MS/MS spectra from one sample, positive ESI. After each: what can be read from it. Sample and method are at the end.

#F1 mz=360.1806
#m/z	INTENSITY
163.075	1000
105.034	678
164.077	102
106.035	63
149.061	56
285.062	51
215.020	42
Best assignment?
[M+NH4]+ of C20H22O5; best candidate, uncertain: Di(propylene glycol) dibenzoate, CC(COCC(C)OC(=O)c1ccccc1)OC(=O)c1ccccc1. (p = 0.63). Retention 0.1 min.
Peaks:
163.075 C10H11O2+
105.034 C7H5O+
Candidates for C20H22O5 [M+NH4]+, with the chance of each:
Di(propylene glycol) dibenzoate, CC(COCC(C)OC(=O)c1ccccc1)OC(=O)c1ccccc1 0.63
2-(2-benzoyloxypropoxy)propyl benzoate, CC(COC(=O)c1ccccc1)OCC(C)OC(=O)c1ccccc1 0.14
2-(1-benzoyloxypropan-2-yloxy)propyl benzoate, CC(COC(=O)c1ccccc1)OC(C)COC(=O)c1ccccc1 0.06
3-(3-benzoyloxypropoxy)propyl benzoate, O=C(OCCCOCCCOC(=O)c1ccccc1)c1ccccc1 0.04
other 0.13

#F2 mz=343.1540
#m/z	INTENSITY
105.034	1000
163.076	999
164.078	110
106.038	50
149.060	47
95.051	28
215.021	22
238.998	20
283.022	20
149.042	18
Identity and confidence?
Ion formula C20H23O5+; adduct and structure open. A better scan would help confirm this. Retention 0.1 min.

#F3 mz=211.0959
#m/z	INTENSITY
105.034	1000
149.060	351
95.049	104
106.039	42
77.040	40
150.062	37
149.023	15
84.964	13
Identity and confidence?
Likely 2-(2-Hydroxyethoxy)ethyl benzoate, O=C(OCCOCCO)c1ccccc1 (C11H14O4, [M+H]+). (p = 0.75). Retention 0.1 min.
Peaks:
149.060 C9H9O2+ loss of C2H6O2
105.034 C7H5O+ benzoyl
95.049 C6H7O+
Candidates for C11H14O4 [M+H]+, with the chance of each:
2-(2-Hydroxyethoxy)ethyl benzoate, O=C(OCCOCCO)c1ccccc1 0.75
other 0.25

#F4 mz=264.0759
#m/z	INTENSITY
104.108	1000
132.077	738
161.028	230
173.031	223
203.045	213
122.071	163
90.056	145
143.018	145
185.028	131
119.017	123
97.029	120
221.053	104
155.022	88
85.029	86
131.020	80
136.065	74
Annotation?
Small ions: 122.071 C6H8N3+, 97.029 C5H5O2+. Retention 0.2 min.

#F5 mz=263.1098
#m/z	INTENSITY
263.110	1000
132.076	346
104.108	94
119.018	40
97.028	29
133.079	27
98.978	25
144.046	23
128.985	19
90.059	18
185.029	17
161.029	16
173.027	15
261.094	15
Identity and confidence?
Likely Anserine, Cn1cncc1CC(NC(=O)CCN)C(=O)O (C10H16N4O3, [M+Na]+). Another ion of the same compound would help confirm this. (p = 0.81). Retention 0.3 min.
Peaks:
263.110 C10H16N4NaO3+ (precursor)
132.076 C4H10N3O2+
97.028 C5H5O2+

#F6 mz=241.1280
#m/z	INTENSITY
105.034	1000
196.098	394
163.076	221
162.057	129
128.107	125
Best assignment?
Tentative composition C10H17N4O3+. A better scan would help confirm this. Retention 0.3 min.

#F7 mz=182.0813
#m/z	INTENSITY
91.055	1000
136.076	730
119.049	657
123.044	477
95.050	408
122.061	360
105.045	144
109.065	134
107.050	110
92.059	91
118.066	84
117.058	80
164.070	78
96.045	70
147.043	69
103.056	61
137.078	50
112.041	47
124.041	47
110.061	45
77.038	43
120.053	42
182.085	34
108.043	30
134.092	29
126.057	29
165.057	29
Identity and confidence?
Tentative composition C9H12NO3+. A better scan would help confirm this. (p = 0.80). Retention 0.4 min.
Peaks:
164.070 C9H10NO2+ loss of H2O
147.043 C9H7O2+ loss of H2O + NH3
136.076 C8H10NO+ loss of CH2O2
123.044 C7H7O2+ loss of C2H5NO
122.061 C7H8NO+ loss of C2H4O2
119.049 C8H7O+ loss of CH5NO2
118.066 C8H8N+ loss of CH2O2 + H2O
109.065 C7H9O+ loss of C2H3NO2
96.045 C5H6NO+ loss of C4H6O2
95.050 C6H7O+ loss of C3H5NO2
91.055 C7H7+ loss of C2H5NO3
77.038 C6H5+

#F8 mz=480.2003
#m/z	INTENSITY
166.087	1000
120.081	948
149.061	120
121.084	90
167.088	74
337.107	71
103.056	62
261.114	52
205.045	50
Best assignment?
Small ions: 166.087 C9H12NO2+, 120.081 C8H10N+. Retention 0.5 min.

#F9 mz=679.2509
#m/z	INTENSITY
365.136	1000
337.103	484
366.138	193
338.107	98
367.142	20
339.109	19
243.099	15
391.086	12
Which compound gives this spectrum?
Ranked ion formulas (unconfirmed): C26H44N2NaO17+ (100% of fragment height). Retention 0.7 min.

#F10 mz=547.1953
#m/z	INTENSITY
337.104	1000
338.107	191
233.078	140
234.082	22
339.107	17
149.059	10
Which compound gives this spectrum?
Unknown. Retention 0.7 min.

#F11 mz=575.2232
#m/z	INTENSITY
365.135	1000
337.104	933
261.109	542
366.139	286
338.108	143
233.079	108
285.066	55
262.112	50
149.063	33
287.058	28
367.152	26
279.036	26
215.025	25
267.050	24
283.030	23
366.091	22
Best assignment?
Ion C31H36NaO9+, likely [M+Na]+ of C31H36O9; structure open. (p = 0.80). Retention 0.9 min.
Peaks:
365.135 C20H22NaO5+
337.104 C18H18NaO5+
261.109 C13H18NaO4+
233.079 C11H14NaO4+

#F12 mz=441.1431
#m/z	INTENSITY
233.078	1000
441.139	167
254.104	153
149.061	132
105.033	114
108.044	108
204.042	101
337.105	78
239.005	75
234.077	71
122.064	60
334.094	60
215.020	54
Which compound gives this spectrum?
Ion formula C18H25N4O7S+; adduct and structure open. A better scan would help confirm this. Retention 1.0 min.

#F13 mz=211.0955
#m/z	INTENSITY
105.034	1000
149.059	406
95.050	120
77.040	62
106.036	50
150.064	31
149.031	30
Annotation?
[M+H]+ of C11H14O4; best candidate, uncertain: 2-(2-Hydroxyethoxy)ethyl benzoate, O=C(OCCOCCO)c1ccccc1. A better scan would help confirm this. (p = 0.66). Retention 1.2 min.
Peaks:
149.059 C9H9O2+ loss of C2H6O2
105.034 C7H5O+
Candidates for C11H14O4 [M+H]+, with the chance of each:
2-(2-Hydroxyethoxy)ethyl benzoate, O=C(OCCOCCO)c1ccccc1 0.66
other 0.34

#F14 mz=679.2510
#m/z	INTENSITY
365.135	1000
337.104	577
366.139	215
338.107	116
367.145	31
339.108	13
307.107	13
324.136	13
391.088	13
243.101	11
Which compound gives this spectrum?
Ranked ion formulas (unconfirmed): C26H44N2NaO17+ (100% of fragment height). Retention 1.2 min.

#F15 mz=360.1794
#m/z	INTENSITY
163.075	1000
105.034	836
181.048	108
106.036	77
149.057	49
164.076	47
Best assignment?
[M+NH4]+ of C20H22O5; best candidate, uncertain: Di(propylene glycol) dibenzoate, CC(COCC(C)OC(=O)c1ccccc1)OC(=O)c1ccccc1. Class: Benzene and substituted derivatives. (p = 0.63). Retention 1.7 min.
Peaks:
181.048 C9H9O4+
163.075 C10H11O2+
105.034 C7H5O+
Candidates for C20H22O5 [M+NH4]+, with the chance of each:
Di(propylene glycol) dibenzoate, CC(COCC(C)OC(=O)c1ccccc1)OC(=O)c1ccccc1 0.63
2-(2-benzoyloxypropoxy)propyl benzoate, CC(COC(=O)c1ccccc1)OCC(C)OC(=O)c1ccccc1 0.14
2-(1-benzoyloxypropan-2-yloxy)propyl benzoate, CC(COC(=O)c1ccccc1)OC(C)COC(=O)c1ccccc1 0.06
3-(3-benzoyloxypropoxy)propyl benzoate, O=C(OCCCOCCCOC(=O)c1ccccc1)c1ccccc1 0.04
other 0.13

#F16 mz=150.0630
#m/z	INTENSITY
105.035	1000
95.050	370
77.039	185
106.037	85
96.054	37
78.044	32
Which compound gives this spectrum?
Tentative composition C9H9O2+. What was isolated is the M+1 isotope of that ion. Retention 1.7 min.

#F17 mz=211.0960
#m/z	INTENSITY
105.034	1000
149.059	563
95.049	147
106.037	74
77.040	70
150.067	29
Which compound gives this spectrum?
[M+H]+ of C11H14O4; best candidate, uncertain: 2-(2-Hydroxyethoxy)ethyl benzoate, O=C(OCCOCCO)c1ccccc1. A better scan would help confirm this. (p = 0.65). Retention 1.7 min.
Peaks:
149.059 C9H9O2+ loss of C2H6O2
105.034 C7H5O+
95.049 C6H7O+
Candidates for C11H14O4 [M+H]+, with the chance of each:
2-(2-Hydroxyethoxy)ethyl benzoate, O=C(OCCOCCO)c1ccccc1 0.65
other 0.35

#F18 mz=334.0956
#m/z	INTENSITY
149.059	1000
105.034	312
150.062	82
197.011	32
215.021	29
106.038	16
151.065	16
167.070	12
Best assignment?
No confident match or formula. Retention 2.0 min.

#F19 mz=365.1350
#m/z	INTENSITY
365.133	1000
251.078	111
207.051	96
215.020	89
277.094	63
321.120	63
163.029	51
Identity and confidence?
Reads as metal adduct ion. (p = 0.57). Retention 2.0 min.

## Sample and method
Source: Homo sapiens
Instrument: maXis
Preparation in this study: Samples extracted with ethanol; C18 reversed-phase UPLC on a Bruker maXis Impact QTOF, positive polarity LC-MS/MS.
Run details: method: C18 RP-UPLC maXis Impact positive mode; clinical group: healthy late preterm infant; material: feces
MassIVE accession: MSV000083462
